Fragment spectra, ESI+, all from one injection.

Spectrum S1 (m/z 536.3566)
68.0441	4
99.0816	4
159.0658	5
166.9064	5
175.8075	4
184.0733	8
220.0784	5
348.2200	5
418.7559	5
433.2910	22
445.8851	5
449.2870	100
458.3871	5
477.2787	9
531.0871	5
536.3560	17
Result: Best ion formula, uncertain: C30H50NO7+. This scan alone may not settle the call. Eluted at 5.2 min.

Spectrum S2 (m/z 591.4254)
73.0015	4
81.0701	12	C6H9+
92.9951	4
182.0887	5
202.9315	5
286.8966	4
411.3620	100	C29H47O+
429.3713	12	C29H49O2+
Result: [M+H]+ of C35H58O7; a weak lead is CCC(CCC(C)C1CCC2C3C(=O)C=C4CC(OC5OC(CO)C(O)C(O)C5O)CCC4(C)C3CCC12C)C(C)C or something close to it. (p = 0.63). Eluted at 7.8 min.
Ranked candidates for C35H58O7 [M+H]+: CCC(CCC(C)C1CCC2C3C(=O)C=C4CC(OC5OC(CO)C(O)C(O)C5O)CCC4(C)C3CCC12C)C(C)C (0.63); something else (0.37)

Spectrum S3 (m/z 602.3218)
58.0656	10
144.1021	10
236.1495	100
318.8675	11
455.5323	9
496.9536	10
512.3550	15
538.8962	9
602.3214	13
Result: Low-mass fragments fit 144.1021 C7H14NO2+, 58.0656 C3H8N+. Formula candidates: C26H54NO10P2+ 0.19. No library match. Eluted at 5.0 min.

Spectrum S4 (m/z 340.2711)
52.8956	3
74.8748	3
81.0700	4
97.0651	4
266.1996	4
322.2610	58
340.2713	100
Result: Neutral losses: H2O to 322.2610. Low-mass fragments fit 97.0651 C6H9O+, 81.0700 C6H9+. Formula: undetermined. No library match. Eluted at 5.8 min.

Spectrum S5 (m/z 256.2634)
54.9611	5
55.0547	9	C4H7+
57.0705	5	C4H9+
69.0698	7	C5H9+
70.0654	10	C4H8N+
83.0856	12	C6H11+
84.0808	14	C5H10N+
96.9457	5
181.8566	6
234.0558	5
256.2633	100	C16H34NO+ precursor
Result: C16H34NO+; most likely C16H33NO as [M+H]+. No structure assigned. (p = 0.82). Eluted at 8.5 min.

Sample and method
MS platform: Q Exactive
Run details: method: C18 reversed-phase, positive mode, Q Exactive DDA; run type: pooled QC
Project: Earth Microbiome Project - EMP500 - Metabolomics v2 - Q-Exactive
